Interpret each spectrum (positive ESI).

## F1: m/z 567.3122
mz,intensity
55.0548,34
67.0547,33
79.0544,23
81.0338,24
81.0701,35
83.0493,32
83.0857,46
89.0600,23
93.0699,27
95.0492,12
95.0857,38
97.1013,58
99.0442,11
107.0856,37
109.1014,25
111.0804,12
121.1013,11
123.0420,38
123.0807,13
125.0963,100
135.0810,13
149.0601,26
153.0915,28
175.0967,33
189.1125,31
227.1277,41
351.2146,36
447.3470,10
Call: Low-mass fragments fit 135.0810 C9H11O+, 125.0963 C8H13O+, 123.0807 C8H11O+, 121.1013 C9H13+, 111.0804 C7H11O+, 109.1014 C8H13+, 107.0856 C8H11+, 99.0442 C5H7O2+, 97.1013 C7H13+, 95.0857 C7H11+, 95.0492 C6H7O+, 93.0699 C7H9+, 89.0600 C4H9O2+, 83.0857 C6H11+, 83.0493 C5H7O+, 81.0701 C6H9+, 81.0338 C5H5O+, 79.0544 C6H7+, 67.0547 C5H7+, 55.0548 C4H7+. Candidate ion formulas, none certain: C25H47N2O12+ 0.48. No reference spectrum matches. RT = 5.3 min

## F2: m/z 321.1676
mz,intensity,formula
55.0548,15,C4H7+
67.0547,13,C5H7+
69.0703,7,C5H9+
71.0860,15,C5H11+
81.0702,23,C6H9+
83.0858,14,C6H11+
93.0699,25,C7H9+
95.0493,8,C6H7O+
95.0855,21,C7H11+
97.1013,8,C7H13+
99.0807,16,C6H11O+
105.0700,16,C8H9+
107.0858,17,C8H11+
109.0650,8,C7H9O+
109.1013,8,C8H13+
119.0861,8,C9H11+
121.1013,21,C9H13+
123.0806,8,C8H11O+ (loss of C8H15NaO4)
125.0960,15,C8H13O+ (loss of C8H13NaO4)
131.0857,13,C10H11+ (loss of C6H15NaO5)
145.1013,8,C11H13+ (loss of C5H13NaO5)
149.0959,7,C10H13O+ (loss of C6H13NaO4)
151.1119,15,C10H15O+ (loss of C6H11NaO4)
163.0749,8,C10H11O2+ (loss of C6H15NaO3)
199.0728,18,
303.1956,18,
303.2300,12,
321.1678,100,C16H26NaO5+ precursor
Call: Ion C16H26NaO5+, likely [M+Na]+ of C16H26O5; structure open. RT = 5.5 min.
Structure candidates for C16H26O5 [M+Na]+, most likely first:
CC1CCC2C(C)C(O)OC3OC4(C)CCC1C32COO4: 10%
Artemether, COC1OC2OC3(C)CCC4C(C)CCC(C1C)C24OO3: 6%
none of these: 84%

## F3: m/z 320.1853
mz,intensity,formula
60.0449,7,C2H6NO+
95.0857,6,C7H11+
105.0337,83,C7H5O+
112.1121,4,C7H14N+
149.0600,100,C9H9O2+ (loss of C9H17NO2)
150.0636,4,
154.1230,18,C9H16NO+ (loss of C9H10O3)
170.1545,5,C10H20NO+ (loss of C8H6O3)
198.1492,8,C11H20NO2+ (loss of C7H6O2)
320.1862,25,C18H26NO4+ precursor
Call: Ion C18H26NO4+, likely [M+H]+ of C18H25NO4; structure open. Class: Benzene and substituted derivatives. RT = 5.7 min

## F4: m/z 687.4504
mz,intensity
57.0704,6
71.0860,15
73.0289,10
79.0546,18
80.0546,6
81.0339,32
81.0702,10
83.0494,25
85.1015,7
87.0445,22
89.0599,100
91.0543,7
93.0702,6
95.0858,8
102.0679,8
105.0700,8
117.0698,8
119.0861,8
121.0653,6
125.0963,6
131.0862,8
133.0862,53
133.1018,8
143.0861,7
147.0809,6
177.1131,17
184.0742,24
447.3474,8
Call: Low-mass fragments fit 143.0861 C11H11+, 133.1018 C10H13+, 133.0862 C6H13O3+, 131.0862 C10H11+, 125.0963 C8H13O+, 121.0653 C8H9O+, 119.0861 C9H11+, 117.0698 C9H9+, 105.0700 C8H9+, 95.0858 C7H11+, 93.0702 C7H9+, 91.0543 C7H7+, 89.0599 C4H9O2+, 87.0445 C4H7O2+, 85.1015 C6H13+, 83.0494 C5H7O+, 81.0702 C6H9+, 81.0339 C5H5O+, 79.0546 C6H7+, 73.0289 C3H5O2+, 71.0860 C5H11+, 57.0704 C4H9+. No formula scored well. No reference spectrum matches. RT = 6.0 min

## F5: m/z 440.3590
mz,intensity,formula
55.0548,9,C4H7+
57.0704,33,C4H9+
69.0703,4,C5H9+
71.0860,39,C5H11+
81.0701,6,C6H9+
83.0858,11,C6H11+
85.1015,43,C6H13+
89.0599,100,C4H9O2+
95.0860,5,C7H11+
97.1013,5,C7H13+
99.1170,5,C7H15+
109.1013,5,C8H13+
133.0862,51,C6H13O3+
141.1642,5,C10H21+
152.9951,16,
162.9794,12,
177.1126,13,C8H17O4+
180.9900,67,
181.9934,7,
235.0366,9,
237.0535,5,
283.1761,15,C12H27O7+ (loss of C10H23N)
423.3319,14,C22H47O7+ (loss of NH3)
Call: [M+NH4]+ of C22H46O7; a weak lead is CCCCCCCCCCOCCOCCOCCOCCOCCOCCO or something close to it. RT = 6.0 min.
Structure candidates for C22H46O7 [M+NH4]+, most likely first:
CCCCCCCCCCOCCOCCOCCOCCOCCOCCO: 22%
none of these: 78%

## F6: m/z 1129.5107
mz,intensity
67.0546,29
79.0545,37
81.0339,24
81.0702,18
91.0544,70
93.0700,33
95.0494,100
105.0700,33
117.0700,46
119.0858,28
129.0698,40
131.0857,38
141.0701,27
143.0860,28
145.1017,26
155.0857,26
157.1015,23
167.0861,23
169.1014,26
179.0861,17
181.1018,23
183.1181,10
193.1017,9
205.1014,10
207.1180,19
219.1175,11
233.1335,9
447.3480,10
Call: Low-mass fragments fit 169.1014 C13H13+, 157.1015 C12H13+, 155.0857 C12H11+, 145.1017 C11H13+, 143.0860 C11H11+, 141.0701 C11H9+, 131.0857 C10H11+, 129.0698 C10H9+, 119.0858 C9H11+, 117.0700 C9H9+, 105.0700 C8H9+, 95.0494 C6H7O+, 93.0700 C7H9+, 91.0544 C7H7+, 81.0702 C6H9+, 81.0339 C5H5O+, 79.0545 C6H7+, 67.0546 C5H7+. No formula scored well. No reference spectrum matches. RT = 6.1 min

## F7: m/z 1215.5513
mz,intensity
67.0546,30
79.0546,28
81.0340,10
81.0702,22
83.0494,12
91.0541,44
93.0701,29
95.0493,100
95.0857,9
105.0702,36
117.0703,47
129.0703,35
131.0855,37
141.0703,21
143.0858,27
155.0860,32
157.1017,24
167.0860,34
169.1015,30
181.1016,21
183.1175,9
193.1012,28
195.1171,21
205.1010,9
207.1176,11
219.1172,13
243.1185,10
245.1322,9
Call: Low-mass fragments fit 169.1015 C13H13+, 157.1017 C12H13+, 155.0860 C12H11+, 143.0858 C11H11+, 141.0703 C11H9+, 131.0855 C10H11+, 129.0703 C10H9+, 117.0703 C9H9+, 105.0702 C8H9+, 95.0857 C7H11+, 95.0493 C6H7O+, 93.0701 C7H9+, 91.0541 C7H7+, 83.0494 C5H7O+, 81.0702 C6H9+, 81.0340 C5H5O+, 79.0546 C6H7+, 67.0546 C5H7+. No formula scored well. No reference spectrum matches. RT = 6.2 min

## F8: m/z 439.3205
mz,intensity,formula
55.0549,35,C4H7+
57.0704,22,C4H9+
67.0547,56,C5H7+
69.0703,35,C5H9+
71.0860,22,C5H11+
79.0546,35,C6H7+
81.0702,82,C6H9+
83.0858,51,C6H11+
89.0600,20,
91.0546,18,C7H7+
93.0702,55,C7H9+
95.0858,50,C7H11+
97.1014,94,C7H13+
105.0338,21,C7H5O+
107.0858,58,C8H11+
109.1012,34,C8H13+
119.0856,19,C9H11+
121.1016,29,C9H13+
125.0964,100,C8H13O+
133.1015,24,C10H13+
147.1169,18,C11H15+
149.1330,38,C11H17+
159.1175,25,C12H15+
165.0914,73,C10H13O2+
189.1124,47,
203.1080,24,
217.1229,41,C14H17O2+
227.1291,31,
Call: Best ion formula, uncertain: C29H43O3+. RT = 6.3 min

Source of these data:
Source: Homo sapiens
Mass spectrometer: Q Exactive
Preparation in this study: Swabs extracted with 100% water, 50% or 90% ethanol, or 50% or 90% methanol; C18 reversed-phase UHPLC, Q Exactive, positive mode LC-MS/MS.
Swab type: S2
Material: feces
Method: C18 RP-UHPLC Q Exactive positive
Extract: 90% methanol
Data set: Mass Spectrometric Assessment of Swabs Used for Sample Collection
